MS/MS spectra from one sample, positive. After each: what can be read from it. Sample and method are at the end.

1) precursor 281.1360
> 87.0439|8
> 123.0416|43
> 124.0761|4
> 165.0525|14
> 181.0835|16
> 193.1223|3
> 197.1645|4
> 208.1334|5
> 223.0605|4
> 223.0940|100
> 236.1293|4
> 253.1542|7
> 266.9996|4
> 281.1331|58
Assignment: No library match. Formula candidates: C13H22NaO5+ (56% of fragment height). Small ions: 87.0439 C4H7O2+. Eluted at 5.0 min.

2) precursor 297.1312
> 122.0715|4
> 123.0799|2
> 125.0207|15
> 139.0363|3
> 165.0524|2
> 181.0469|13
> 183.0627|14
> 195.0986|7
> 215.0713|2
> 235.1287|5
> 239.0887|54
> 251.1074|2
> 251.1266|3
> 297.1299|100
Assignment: Tentative composition C13H22NaO6+. (p = 0.81). Eluted at 5.0 min.
Annotated peaks: 123.0799: C8H11O+ | 125.0207: C4H6NaO3+ | 139.0363: C5H8NaO3+ | 181.0469: C7H10NaO4+ | 183.0627: C7H12NaO4+ | 195.0986: C9H16NaO3+ | 239.0887: C10H16NaO5+ (loss of C3H6O) | 297.1299: precursor

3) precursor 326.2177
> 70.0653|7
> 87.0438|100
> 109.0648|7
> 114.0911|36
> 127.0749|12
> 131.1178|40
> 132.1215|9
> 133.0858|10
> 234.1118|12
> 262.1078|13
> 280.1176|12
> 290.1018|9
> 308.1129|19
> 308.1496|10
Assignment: Tentative composition C14H32NO7+. The call may need more than this one scan. (p = 0.54). Eluted at 5.1 min.
Ranked candidates for C14H31NO7 [M+H]+: 0.22 OCCNCCOCCOCCOCCOCCOCCO | 0.78 something else
Annotated peaks: 70.0653: C4H8N+ | 87.0438: C4H7O2+ | 109.0648: C7H9O+ | 114.0911: C6H12NO+ | 127.0749: C7H11O2+ | 133.0858: C6H13O3+

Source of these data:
Acquired on: LTQ Orbitrap Elite
Run details: run type: blank
Study: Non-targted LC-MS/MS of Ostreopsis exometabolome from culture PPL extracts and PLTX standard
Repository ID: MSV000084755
